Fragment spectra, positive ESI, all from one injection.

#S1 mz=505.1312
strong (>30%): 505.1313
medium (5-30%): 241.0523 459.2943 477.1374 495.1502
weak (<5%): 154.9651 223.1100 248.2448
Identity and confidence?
Best ion formula, uncertain: C22H26NaO12+. Another ion of the same compound would help confirm this. Retention 2.9 min.

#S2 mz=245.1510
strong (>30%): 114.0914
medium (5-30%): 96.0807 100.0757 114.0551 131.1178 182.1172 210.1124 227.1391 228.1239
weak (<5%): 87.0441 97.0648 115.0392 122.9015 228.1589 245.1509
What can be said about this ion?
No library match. No formula scored well. Losses from the precursor: NH3 to 228.1239. Fragments with one fitting formula: 131.1178 C6H15N2O+, 114.0914 C6H12NO+, 114.0551 C5H8NO2+, 100.0757 C5H10NO+, 96.0807 C6H10N+. Retention 0.8 min.

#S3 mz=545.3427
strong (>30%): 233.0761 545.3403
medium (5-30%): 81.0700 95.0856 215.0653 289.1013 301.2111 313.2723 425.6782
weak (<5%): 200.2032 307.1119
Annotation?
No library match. No formula scored well. Fragments with one fitting formula: 95.0856 C7H11+, 81.0700 C6H9+. Retention 7.7 min.

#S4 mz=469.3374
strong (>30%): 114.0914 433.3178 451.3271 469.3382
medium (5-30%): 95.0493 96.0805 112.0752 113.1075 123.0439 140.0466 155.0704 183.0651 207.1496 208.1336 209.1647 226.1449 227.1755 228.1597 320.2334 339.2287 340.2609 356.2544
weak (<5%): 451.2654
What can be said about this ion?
Likely formula C24H44N4O5 ([M+H]+, ion C24H45N4O5+). Confidence 0.89. Retention 2.5 min.
Assigned peaks: 469.3382 C24H45N4O5+ precursor; 451.3271 C24H43N4O4+ (H2O lost); 433.3178 C24H41N4O3+ (2 H2O lost); 356.2544 C18H34N3O4+; 339.2287 C18H31N2O4+; 320.2334 C18H30N3O2+; 228.1597 C12H22NO3+; 227.1755 C12H23N2O2+; 209.1647 C12H21N2O+; 208.1336 C12H18NO2+; 207.1496 C12H19N2O+; 183.0651 C9H11O4+; 155.0704 C8H11O3+; 123.0439 C7H7O2+; 114.0914 C6H12NO+; 113.1075 C6H13N2+; 112.0752 C6H10NO+; 96.0805 C6H10N+; 95.0493 C6H7O+
Possible structures for C24H44N4O5 [M+H]+ (probability): O=C1CCCCCNC(=O)CCCCCNC(=O)CCCC(O)CNC(=O)CCCCCN1 (in silico): 0.11; O=C1CCCCCNC(=O)CCCCCNC(=O)CCC(O)CCNC(=O)CCCCCN1 (in silico): 0.03; none of these: 0.86

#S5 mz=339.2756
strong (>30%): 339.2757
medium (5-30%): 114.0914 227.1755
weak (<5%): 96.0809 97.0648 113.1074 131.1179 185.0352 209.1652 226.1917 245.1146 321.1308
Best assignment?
Best ion formula, uncertain: C18H35N4O2+. Confidence 0.89. Retention 2.3 min.
Assigned peaks: 339.2757 C18H35N4O2+ precursor; 227.1755 C12H23N2O2+; 226.1917 C12H24N3O+; 209.1652 C12H21N2O+; 131.1179 C6H15N2O+; 114.0914 C6H12NO+; 113.1074 C6H13N2+; 97.0648 C6H9O+; 96.0809 C6H10N+

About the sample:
Source given for the study: Homo sapiens
Acquired on: Q Exactive
Preparation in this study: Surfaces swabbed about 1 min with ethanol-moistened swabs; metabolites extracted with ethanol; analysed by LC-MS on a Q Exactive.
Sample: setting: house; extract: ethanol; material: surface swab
Dataset: Homechem LCMS data
Repository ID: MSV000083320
